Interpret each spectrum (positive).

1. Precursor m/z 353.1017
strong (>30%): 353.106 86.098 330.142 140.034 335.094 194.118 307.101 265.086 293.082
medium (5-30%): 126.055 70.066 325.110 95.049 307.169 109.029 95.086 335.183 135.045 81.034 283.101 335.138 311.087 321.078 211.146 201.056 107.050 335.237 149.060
Precursor loses H2O to 335.094, CH4O to 321.078, C2H4O2 to 293.082. Low-mass fragments fit 140.034 C6H6NO3+, 126.055 C6H8NO2+, 109.029 C6H5O2+, 107.050 C7H7O+, 95.086 C7H11+, 95.049 C6H7O+, 81.034 C5H5O+, 70.066 C4H8N+. Possible markers: 70.066 (proline immonium). Retention 9.9 min.

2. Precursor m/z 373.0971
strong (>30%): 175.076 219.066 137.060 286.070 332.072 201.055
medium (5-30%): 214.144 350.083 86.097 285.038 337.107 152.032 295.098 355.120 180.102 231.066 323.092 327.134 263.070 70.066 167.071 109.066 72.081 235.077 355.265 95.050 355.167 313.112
Low-mass fragments fit 109.066 C7H9O+, 95.050 C6H7O+, 86.097 C5H12N+, 72.081 C4H10N+, 70.066 C4H8N+. Possible markers: 86.097 (leucine or isoleucine immonium). Retention 9.9 min.

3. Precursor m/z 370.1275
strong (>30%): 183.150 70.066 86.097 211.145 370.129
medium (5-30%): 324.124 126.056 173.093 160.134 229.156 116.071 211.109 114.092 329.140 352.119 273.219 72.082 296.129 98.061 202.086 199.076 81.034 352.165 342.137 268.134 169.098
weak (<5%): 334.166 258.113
Precursor loses H2O to 352.119, CH2O2 to 324.124. Tentative formulas, best first: C12H24N3O8S+ 0.79; C14H21N5O5P+ 0.09. If right, neutral C12H23N3O8S, [M+H]+. Under C12H24N3O8S+: main product ions: 352.119 C12H22N3O7S+, 324.124 C11H22N3O6S+, 296.129 C10H22N3O5S+, 268.134 C9H22N3O4S+, 258.113 C7H20N3O5S+, 229.156 C11H21N2O3+, 211.145 C11H19N2O2+, 211.109 C10H15N2O3+, 202.086 C12H12NO2+, 199.076 C5H15N2O4S+, 183.150 C10H19N2O+, 173.093 C7H13N2O3+, 169.098 C8H13N2O2+, 160.134 C8H18NO2+, 126.056 C6H8NO2+, 116.071 C5H10NO2+, 114.092 C6H12NO+, 98.061 C5H8NO+, 86.097 C5H12N+, 81.034 C5H5O+, 72.082 C4H10N+, 70.066 C4H8N+. Retention 9.9 min.

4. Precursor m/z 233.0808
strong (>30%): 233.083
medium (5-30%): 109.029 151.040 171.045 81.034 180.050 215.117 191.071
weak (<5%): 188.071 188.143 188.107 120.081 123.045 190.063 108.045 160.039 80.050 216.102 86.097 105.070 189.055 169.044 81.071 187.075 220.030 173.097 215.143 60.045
Precursor loses C2H2O to 191.071. Low-mass fragments fit 123.045 C7H7O2+, 109.029 C6H5O2+, 108.045 C6H6NO+, 105.070 C8H9+, 86.097 C5H12N+, 81.071 C6H9+, 81.034 C5H5O+, 80.050 C5H6N+, 60.045 C2H6NO+. Retention 9.9 min.

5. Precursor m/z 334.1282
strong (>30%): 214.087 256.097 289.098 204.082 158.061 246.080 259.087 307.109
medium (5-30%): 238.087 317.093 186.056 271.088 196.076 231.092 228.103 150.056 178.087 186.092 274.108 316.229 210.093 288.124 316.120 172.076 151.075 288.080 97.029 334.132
Ion C17H20NO6+, likely [M+H]+ of C17H19NO6; structure open. (p = 0.86). Retention 9.9 min.
Annotated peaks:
  334.132 = C17H20NO6+ (precursor)
  316.120 = C17H18NO5+ (loss of H2O)
  288.124 = C16H18NO4+ (loss of CH2O2)
  256.097 = C15H14NO3+ (loss of C2H6O3)
  238.087 = C15H12NO2+ (loss of C2H8O4)
  228.103 = C14H14NO2+
  214.087 = C13H12NO2+
  210.093 = C14H12NO+
  204.082 = C15H10N+
  196.076 = C13H10NO+
  186.092 = C12H12NO+
  186.056 = C11H8NO2+
  178.087 = C10H12NO2+
  172.076 = C11H10NO+
  158.061 = C10H8NO+
  151.075 = C9H11O2+
  150.056 = C8H8NO2+
  97.029 = C5H5O2+

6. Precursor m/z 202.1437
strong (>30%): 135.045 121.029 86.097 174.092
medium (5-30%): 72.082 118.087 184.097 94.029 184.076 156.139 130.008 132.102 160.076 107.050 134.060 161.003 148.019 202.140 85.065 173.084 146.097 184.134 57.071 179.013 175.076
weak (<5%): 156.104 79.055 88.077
Ion C10H20NO3+, likely [M+H]+ of C10H19NO3; structure open. Retention 9.9 min.

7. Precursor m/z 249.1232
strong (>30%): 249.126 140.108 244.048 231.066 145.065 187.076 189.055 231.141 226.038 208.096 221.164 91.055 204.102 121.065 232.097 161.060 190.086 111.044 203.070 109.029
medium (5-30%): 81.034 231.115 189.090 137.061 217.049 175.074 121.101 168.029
Tentative composition C13H17N2O3+. (p = 0.82). Retention 9.9 min.
Annotated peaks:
  249.126 = C13H17N2O3+ (precursor)
  232.097 = C13H14NO3+ (loss of NH3)
  190.086 = C11H12NO2+ (loss of C2H5NO)
  189.055 = C11H9O3+ (loss of C2H8N2)
  187.076 = C12H11O2+ (loss of CH6N2O)
  161.060 = C10H9O2+ (loss of C3H8N2O)
  145.065 = C10H9O+
  140.108 = C8H14NO+
  137.061 = C8H9O2+
  121.101 = C9H13+
  121.065 = C8H9O+
  111.044 = C6H7O2+
  109.029 = C6H5O2+
  91.055 = C7H7+
  81.034 = C5H5O+

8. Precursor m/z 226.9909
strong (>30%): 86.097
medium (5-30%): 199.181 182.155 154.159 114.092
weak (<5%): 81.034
Unknown. Retention 9.9 min.

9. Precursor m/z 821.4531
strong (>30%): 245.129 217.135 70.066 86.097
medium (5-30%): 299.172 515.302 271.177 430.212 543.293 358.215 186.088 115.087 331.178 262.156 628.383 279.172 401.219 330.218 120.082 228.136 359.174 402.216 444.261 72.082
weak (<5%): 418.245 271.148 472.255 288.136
Low-mass fragments fit 115.087 C5H11N2O+, 86.097 C5H12N+, 72.082 C4H10N+, 70.066 C4H8N+. Possible markers: 86.097 (leucine or isoleucine immonium), 70.066 (proline immonium). Retention 9.9 min.

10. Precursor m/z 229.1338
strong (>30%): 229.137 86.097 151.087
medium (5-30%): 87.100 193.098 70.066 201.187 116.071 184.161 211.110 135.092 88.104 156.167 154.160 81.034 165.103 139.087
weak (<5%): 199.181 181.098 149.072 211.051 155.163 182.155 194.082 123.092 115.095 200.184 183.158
Precursor loses C6H6 to 151.087. Low-mass fragments fit 165.103 C9H13N2O+, 154.160 C10H20N+, 151.087 C8H11N2O+, 139.087 C7H11N2O+, 135.092 C8H11N2+, 123.092 C7H11N2+, 86.097 C5H12N+, 81.034 C5H5O+, 70.066 C4H8N+. Possible markers: 86.097 (leucine or isoleucine immonium), 70.066 (proline immonium). Retention 9.9 min.

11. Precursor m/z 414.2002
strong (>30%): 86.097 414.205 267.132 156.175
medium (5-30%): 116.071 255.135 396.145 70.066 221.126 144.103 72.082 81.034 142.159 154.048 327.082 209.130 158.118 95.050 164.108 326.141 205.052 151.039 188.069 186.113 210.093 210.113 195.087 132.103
Low-mass fragments fit 164.108 C10H14NO+, 158.118 C8H16NO2+, 156.175 C10H22N+, 144.103 C7H14NO2+, 142.159 C9H20N+, 132.103 C6H14NO2+, 116.071 C5H10NO2+, 86.097 C5H12N+, 81.034 C5H5O+, 72.082 C4H10N+, 70.066 C4H8N+. Possible markers: 86.097 (leucine or isoleucine immonium), 70.066 (proline immonium). Retention 9.9 min.

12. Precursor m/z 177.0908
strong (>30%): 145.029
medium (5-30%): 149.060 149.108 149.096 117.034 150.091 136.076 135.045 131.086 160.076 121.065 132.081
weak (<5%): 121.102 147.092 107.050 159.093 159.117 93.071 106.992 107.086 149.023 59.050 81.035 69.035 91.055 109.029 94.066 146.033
Tentative composition C11H13O2+. Retention 9.9 min.

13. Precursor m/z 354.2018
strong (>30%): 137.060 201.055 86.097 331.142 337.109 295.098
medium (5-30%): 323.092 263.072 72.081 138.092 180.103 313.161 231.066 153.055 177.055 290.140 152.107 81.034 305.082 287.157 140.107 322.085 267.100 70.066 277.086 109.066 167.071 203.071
Low-mass fragments fit 140.107 C8H14NO+, 138.092 C8H12NO+, 109.066 C7H9O+, 86.097 C5H12N+, 81.034 C5H5O+, 72.081 C4H10N+, 70.066 C4H8N+. Possible markers: 86.097 (leucine or isoleucine immonium). Tentative formulas, best first: C17H28N3O5+ 0.15. Retention 9.9 min.

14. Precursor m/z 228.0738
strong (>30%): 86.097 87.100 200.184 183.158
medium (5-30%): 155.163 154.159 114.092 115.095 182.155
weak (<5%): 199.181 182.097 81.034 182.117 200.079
Unknown. Retention 9.9 min.

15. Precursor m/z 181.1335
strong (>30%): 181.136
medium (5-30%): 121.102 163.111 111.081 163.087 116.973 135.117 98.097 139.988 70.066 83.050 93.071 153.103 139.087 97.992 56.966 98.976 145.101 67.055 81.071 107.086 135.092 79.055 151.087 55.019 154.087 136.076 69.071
Precursor loses C2H4 to 153.103, C3H6 to 139.087, C2H7N to 136.076, C2H6O to 135.092. Low-mass fragments fit 153.103 C8H13N2O+, 151.087 C8H11N2O+, 139.087 C7H11N2O+, 136.076 C8H10NO+, 135.117 C10H15+, 135.092 C8H11N2+, 121.102 C9H13+, 111.081 C7H11O+, 107.086 C8H11+, 98.097 C6H12N+, 93.071 C7H9+, 83.050 C5H7O+, 81.071 C6H9+, 79.055 C6H7+, 70.066 C4H8N+, 67.055 C5H7+. Possible markers: 136.076 (tyrosine immonium), 70.066 (proline immonium). Retention 9.9 min.

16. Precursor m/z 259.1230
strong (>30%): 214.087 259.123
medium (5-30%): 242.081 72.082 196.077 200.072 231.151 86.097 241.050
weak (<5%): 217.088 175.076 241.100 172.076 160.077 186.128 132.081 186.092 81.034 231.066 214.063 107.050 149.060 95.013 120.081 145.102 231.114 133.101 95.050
Low-mass fragments fit 86.097 C5H12N+, 72.082 C4H10N+. Retention 9.9 min.

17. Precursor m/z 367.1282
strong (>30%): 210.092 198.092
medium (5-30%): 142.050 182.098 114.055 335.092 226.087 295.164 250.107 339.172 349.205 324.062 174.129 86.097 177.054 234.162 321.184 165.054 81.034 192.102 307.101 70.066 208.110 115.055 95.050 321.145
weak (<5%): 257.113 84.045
Low-mass fragments fit 174.129 C12H16N+, 142.050 C6H8NO3+, 115.055 C9H7+, 114.055 C5H8NO2+, 95.050 C6H7O+, 86.097 C5H12N+, 81.034 C5H5O+, 70.066 C4H8N+. Tentative formulas, best first: C12H23N4O7S+ 0.08. Retention 9.9 min.

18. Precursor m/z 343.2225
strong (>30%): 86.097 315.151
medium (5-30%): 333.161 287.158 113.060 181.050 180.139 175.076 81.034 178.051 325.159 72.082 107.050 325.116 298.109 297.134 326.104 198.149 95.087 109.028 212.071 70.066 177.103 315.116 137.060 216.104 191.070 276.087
Tentative composition C17H31N2O5+. (p = 0.61). Retention 9.9 min.
Annotated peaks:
  198.149 = C11H20NO2+
  181.050 = C9H9O4+
  180.139 = C11H18NO+
  178.051 = C9H8NO3+
  177.103 = C10H13N2O+
  175.076 = C11H11O2+
  137.060 = C8H9O2+
  113.060 = C6H9O2+
  109.028 = C6H5O2+
  107.050 = C7H7O+
  95.087 = C7H11+
  86.097 = C5H12N+
  81.034 = C5H5O+
  72.082 = C4H10N+
  70.066 = C4H8N+

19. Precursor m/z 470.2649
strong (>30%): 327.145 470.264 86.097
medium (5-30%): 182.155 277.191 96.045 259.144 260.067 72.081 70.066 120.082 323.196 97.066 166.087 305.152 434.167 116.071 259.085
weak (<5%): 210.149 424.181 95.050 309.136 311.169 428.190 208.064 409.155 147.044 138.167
Low-mass fragments fit 120.082 C8H10N+, 116.071 C5H10NO2+, 97.066 C6H9O+, 96.045 C5H6NO+, 86.097 C5H12N+, 72.081 C4H10N+, 70.066 C4H8N+. Possible markers: 86.097 (leucine or isoleucine immonium). Retention 9.9 min.

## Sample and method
Source given for the study: cereal vinegar sediment (food)
Acquired on: Q Exactive HF-X
Extract: 80% methanol
Material: cereal vinegar sediment
Method: positive mode, HSS T3, Q Exactive HF-X
Dataset: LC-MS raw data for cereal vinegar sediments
